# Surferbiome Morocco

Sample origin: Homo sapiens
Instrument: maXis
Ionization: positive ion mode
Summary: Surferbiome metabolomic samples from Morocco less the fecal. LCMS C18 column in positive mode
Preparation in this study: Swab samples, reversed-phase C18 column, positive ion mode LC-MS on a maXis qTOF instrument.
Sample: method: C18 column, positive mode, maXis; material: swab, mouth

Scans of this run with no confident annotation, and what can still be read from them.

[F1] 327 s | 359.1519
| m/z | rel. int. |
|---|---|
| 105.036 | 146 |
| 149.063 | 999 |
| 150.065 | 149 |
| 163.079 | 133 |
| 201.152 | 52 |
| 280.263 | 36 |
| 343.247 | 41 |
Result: [M+H]+ of C20H22O6, probably Triethylene glycol dibenzoate, O=C(OCCOCCOCCOC(=O)c1ccccc1)c1ccccc1. A better scan would help confirm this.
Ranked candidates for C20H22O6 [M+H]+: Triethylene glycol dibenzoate, O=C(OCCOCCOCCOC(=O)c1ccccc1)c1ccccc1 (0.74); not listed (0.26)
Annotated peaks: m/z 105.036 C7H5O+ benzoyl; m/z 149.063 C9H9O2+ (*CCOC(=O)c1ccccc1)

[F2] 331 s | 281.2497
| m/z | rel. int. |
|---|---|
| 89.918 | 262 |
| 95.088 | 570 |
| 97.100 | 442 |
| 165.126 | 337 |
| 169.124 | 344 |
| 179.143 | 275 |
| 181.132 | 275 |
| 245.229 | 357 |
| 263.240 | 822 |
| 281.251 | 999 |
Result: Composition C18H33O2+; not identified further.

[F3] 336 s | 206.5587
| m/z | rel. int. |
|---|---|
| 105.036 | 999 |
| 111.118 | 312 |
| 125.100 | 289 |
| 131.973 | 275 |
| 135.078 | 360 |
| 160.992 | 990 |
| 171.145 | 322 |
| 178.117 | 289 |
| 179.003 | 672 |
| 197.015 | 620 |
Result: No confident formula. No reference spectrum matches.

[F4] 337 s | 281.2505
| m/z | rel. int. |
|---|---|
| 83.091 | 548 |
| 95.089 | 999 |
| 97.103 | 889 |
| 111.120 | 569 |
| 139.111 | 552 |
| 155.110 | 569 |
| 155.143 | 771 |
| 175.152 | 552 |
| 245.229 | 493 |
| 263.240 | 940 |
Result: Losses from the precursor: H2O to 263.240, 2 H2O to 245.229. By mass alone: 97.103 C7H13+. No confident formula. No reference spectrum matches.

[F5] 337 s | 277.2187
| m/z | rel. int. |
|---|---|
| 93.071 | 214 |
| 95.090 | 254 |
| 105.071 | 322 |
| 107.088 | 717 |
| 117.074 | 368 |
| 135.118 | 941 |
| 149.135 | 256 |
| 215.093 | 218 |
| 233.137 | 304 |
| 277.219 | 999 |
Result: Composition C18H29O2+; not identified further. Some main peaks are unassigned, so the spectrum may be mixed.

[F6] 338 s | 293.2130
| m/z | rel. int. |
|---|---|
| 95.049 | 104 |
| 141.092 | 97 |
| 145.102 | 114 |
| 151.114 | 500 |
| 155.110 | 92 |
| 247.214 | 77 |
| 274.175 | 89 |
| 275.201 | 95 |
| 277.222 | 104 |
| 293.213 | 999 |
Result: Composition C18H29O3+; not identified further.

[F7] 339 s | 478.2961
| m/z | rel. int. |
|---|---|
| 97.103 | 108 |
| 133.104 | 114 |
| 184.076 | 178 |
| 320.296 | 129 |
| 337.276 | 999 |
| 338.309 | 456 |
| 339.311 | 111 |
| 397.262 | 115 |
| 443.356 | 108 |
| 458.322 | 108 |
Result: Tentative composition C23H45NO7P+. Likely class: Glycerophospholipids.
Annotated peaks: m/z 97.103 C7H13+; m/z 133.104 C10H13+; m/z 320.296 C21H38NO+; m/z 337.276 C21H37O3+; m/z 338.309 C21H40NO2+

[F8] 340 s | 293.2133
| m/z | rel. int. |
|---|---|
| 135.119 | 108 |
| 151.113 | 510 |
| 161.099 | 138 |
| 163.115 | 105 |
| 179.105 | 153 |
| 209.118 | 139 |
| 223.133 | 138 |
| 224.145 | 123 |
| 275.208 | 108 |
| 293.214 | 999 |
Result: Tentative composition C18H29O3+.

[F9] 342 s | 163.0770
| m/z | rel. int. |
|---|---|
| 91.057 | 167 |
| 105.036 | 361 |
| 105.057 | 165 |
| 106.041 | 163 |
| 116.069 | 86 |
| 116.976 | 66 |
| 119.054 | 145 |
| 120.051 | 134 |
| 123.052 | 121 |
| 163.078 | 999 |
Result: Ion C10H11O2+, likely [M+H]+ of C10H10O2; structure open.

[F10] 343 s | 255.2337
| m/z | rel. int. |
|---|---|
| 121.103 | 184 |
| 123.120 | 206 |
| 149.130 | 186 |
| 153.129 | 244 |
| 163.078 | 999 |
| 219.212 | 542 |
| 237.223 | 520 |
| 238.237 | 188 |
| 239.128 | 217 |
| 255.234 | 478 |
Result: Tentative composition C16H31O2+. Some main peaks are unassigned, so the spectrum may be mixed.

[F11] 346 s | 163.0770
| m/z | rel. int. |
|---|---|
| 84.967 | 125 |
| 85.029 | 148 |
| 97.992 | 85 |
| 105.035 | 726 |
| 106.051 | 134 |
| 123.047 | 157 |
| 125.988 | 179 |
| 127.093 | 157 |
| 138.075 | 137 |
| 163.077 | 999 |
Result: Tentative composition C10H11O2+. Possibly formed in the source.

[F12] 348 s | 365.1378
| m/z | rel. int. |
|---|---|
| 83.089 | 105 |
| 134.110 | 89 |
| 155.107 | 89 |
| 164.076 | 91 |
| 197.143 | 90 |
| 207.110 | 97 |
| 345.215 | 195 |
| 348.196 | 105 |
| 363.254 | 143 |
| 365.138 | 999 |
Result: Composition C20H22NaO5+; not identified further. Another ion of the same compound would help confirm this.

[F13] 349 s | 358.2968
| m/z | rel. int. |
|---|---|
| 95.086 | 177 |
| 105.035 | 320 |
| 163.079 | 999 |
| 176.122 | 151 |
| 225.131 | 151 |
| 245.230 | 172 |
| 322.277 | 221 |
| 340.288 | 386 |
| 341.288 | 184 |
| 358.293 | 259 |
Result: Tentative composition C20H40NO4+. A better scan would help confirm this. Some main peaks are unassigned, so the spectrum may be mixed.

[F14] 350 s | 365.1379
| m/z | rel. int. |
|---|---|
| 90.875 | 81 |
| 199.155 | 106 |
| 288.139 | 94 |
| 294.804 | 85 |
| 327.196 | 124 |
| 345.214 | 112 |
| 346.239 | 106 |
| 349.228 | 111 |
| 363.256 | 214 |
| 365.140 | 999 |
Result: Tentative composition C20H22NaO5+. Another ion of the same compound would help confirm this.

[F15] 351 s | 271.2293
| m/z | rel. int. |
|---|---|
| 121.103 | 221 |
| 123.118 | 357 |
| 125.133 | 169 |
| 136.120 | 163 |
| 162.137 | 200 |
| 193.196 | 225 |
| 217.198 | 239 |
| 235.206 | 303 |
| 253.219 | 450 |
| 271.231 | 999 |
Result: Tentative composition C16H31O3+.

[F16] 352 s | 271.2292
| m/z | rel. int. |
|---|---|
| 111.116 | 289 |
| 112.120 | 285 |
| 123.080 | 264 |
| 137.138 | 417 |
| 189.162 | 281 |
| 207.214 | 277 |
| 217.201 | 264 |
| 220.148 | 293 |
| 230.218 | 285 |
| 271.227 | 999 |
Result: Tentative composition C16H31O3+. A better scan would help confirm this. Some main peaks are unassigned, so the spectrum may be mixed.

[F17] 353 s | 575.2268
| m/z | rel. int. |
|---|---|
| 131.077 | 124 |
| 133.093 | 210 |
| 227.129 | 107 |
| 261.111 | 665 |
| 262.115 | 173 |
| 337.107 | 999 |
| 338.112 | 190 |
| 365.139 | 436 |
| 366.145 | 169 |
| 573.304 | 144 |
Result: No confident formula. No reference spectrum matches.

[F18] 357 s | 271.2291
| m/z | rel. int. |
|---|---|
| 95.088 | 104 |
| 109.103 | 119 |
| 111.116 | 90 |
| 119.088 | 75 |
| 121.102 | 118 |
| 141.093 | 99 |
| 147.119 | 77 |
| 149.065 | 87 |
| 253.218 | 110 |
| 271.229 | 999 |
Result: Tentative composition C16H31O3+.

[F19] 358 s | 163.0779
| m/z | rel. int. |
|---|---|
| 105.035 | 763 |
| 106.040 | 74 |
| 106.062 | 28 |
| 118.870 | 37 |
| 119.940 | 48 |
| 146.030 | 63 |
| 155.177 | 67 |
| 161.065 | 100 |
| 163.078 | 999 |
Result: Composition C10H11O2+; not identified further. A better scan would help confirm this.
Ranked candidates: Allyl benzoate, C=CCOC(=O)c1ccccc1 as [M+H]+ (0.30); Benzoylacetone, CC(=O)CC(=O)c1ccccc1 as [M+H]+ (0.09); 3-hydroxypropyl benzoate, O=C(OCCCO)c1ccccc1 as [M+H-H2O]+ (0.05); not listed (0.56)
Annotated peaks: m/z 105.035 C7H5O+; m/z 163.078 C10H11O2+ (precursor)

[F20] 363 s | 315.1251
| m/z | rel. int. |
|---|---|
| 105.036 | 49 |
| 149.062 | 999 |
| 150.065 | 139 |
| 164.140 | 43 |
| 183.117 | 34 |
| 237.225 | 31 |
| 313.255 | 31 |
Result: Tentative composition C18H19O5+. Another ion of the same compound would help confirm this.
Annotated peaks: m/z 149.062 C9H9O2+

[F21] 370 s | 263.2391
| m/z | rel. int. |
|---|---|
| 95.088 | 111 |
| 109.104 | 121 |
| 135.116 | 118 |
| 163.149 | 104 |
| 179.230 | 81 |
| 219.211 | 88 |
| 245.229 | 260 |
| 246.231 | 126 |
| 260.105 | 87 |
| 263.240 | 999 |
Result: Composition C18H31O+; not identified further.

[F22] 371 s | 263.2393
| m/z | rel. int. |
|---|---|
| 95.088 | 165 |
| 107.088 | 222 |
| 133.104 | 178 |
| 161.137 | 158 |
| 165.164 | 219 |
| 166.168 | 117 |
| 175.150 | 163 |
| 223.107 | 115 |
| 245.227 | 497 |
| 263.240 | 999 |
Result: Composition C18H31O+; not identified further.

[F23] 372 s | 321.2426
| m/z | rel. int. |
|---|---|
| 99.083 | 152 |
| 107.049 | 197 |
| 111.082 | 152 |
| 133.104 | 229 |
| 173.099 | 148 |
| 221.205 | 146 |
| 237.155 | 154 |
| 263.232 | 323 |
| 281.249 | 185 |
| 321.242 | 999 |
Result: By mass alone: 99.083 C6H11O+. No confident formula. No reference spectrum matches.

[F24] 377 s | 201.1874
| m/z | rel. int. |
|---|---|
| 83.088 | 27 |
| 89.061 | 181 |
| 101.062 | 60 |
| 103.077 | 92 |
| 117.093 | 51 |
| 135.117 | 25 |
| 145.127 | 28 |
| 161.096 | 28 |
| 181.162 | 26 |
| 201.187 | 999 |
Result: Tentative composition C12H25O2+.
Ranked candidates for C12H24O2 [M+H]+: Dodecanoic acid, CCCCCCCCCCCC(=O)O (0.24); Decyl acetate, CCCCCCCCCCOC(C)=O (0.03); not listed (0.73)
Annotated peaks: m/z 103.077 C5H11O2+; m/z 117.093 C6H13O2+; m/z 135.117 C10H15+; m/z 201.187 C12H25O2+ (precursor)

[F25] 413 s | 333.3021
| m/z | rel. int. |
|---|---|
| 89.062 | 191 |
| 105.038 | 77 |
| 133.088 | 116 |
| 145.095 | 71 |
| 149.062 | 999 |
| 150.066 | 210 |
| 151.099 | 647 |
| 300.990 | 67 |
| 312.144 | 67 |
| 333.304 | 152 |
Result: Ion C19H41O4+, likely [M+H]+ of C19H40O4; structure open. Some main peaks are unassigned, so the spectrum may be mixed.

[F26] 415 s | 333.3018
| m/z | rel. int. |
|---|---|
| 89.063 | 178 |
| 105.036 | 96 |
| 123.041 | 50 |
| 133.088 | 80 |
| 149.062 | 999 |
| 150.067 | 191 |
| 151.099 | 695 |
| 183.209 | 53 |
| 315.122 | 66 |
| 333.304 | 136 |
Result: Tentative composition C19H41O4+. A better scan would help confirm this. Some main peaks are unassigned, so the spectrum may be mixed.

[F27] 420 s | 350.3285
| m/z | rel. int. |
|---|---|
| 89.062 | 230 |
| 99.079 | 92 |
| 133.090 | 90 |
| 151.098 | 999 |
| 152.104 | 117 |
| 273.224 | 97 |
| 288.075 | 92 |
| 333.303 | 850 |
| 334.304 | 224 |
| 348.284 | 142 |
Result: Tentatively 2-[2-(2-tridecoxyethoxy)ethoxy]ethanol, CCCCCCCCCCCCCOCCOCCOCCO or a related isomer (C19H40O4, [M+NH4]+).
Ranked candidates for C19H40O4 [M+NH4]+: 2-[2-(2-tridecoxyethoxy)ethoxy]ethanol, CCCCCCCCCCCCCOCCOCCOCCO (0.51); not listed (0.49)
Annotated peaks: m/z 151.098 C6H15O4+; m/z 333.303 C19H41O4+

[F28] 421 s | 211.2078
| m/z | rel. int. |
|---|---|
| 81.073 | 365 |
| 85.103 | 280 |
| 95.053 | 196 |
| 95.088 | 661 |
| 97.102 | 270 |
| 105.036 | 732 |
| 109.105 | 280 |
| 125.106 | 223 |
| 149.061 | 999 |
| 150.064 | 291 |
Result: Composition C14H27O+; not identified further. A better scan would help confirm this. Some main peaks are unassigned, so the spectrum may be mixed.

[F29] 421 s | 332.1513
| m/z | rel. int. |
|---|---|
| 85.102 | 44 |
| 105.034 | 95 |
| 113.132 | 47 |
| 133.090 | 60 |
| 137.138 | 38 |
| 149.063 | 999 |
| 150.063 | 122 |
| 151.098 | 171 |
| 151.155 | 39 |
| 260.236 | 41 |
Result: Tentative composition C18H22NO5+.
Annotated peaks: m/z 85.102 C6H13+; m/z 105.034 C7H5O+; m/z 113.132 C8H17+; m/z 149.063 C9H9O2+; m/z 151.098 C6H15O4+

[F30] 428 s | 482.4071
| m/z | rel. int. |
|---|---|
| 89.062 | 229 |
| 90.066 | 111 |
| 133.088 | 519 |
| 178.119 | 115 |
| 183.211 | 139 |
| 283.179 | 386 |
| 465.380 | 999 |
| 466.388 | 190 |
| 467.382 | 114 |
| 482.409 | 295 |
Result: Ion C25H56NO7+, likely [M+NH4]+ of C25H52O7; structure open. Likely class: Organooxygen compounds. A better scan would help confirm this.
Ranked candidates for C25H52O7 [M+NH4]+: CCCCCCCCCCCCCOCCOCCOCCOCCOCCOCCO (0.27); CC(C)CCCCCCCCCCOCCOCCOCCOCCOCCOCCO (0.12); not listed (0.61)
Annotated peaks: m/z 183.211 C13H27+; m/z 283.179 C12H27O7+; m/z 465.380 C25H53O7+; m/z 482.409 C25H56NO7+ (precursor)

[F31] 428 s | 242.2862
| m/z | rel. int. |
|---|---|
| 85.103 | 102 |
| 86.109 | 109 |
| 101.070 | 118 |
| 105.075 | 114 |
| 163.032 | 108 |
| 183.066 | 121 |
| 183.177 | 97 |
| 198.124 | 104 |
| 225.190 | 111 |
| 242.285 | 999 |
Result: Tentative composition C16H36N+.

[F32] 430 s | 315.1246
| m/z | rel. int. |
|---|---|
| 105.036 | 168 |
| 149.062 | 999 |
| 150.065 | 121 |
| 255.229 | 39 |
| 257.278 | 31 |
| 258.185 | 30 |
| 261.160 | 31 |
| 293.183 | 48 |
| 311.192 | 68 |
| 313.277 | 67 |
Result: [M+H]+ of C18H18O5, probably Diethylene glycol dibenzoate, O=C(OCCOCCOC(=O)c1ccccc1)c1ccccc1. A better scan would help confirm this.
Ranked candidates for C18H18O5 [M+H]+: Diethylene glycol dibenzoate, O=C(OCCOCCOC(=O)c1ccccc1)c1ccccc1 (0.77); not listed (0.23)
Annotated peaks: m/z 105.036 C7H5O+ benzoyl; m/z 149.062 C9H9O2+ (*CCOC(=O)c1ccccc1)

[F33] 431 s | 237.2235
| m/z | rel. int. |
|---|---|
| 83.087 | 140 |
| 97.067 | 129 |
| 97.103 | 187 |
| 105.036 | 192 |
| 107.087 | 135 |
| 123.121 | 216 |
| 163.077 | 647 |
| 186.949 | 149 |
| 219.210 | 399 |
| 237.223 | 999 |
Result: Composition C16H29O+; not identified further.

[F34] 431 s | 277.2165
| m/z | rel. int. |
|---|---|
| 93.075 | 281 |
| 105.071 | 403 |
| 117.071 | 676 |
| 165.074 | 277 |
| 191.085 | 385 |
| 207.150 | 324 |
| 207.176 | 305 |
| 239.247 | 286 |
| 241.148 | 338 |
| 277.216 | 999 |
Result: Composition C16H30NaO2+; not identified further. Another ion of the same compound would help confirm this. Some main peaks are unassigned, so the spectrum may be mixed.
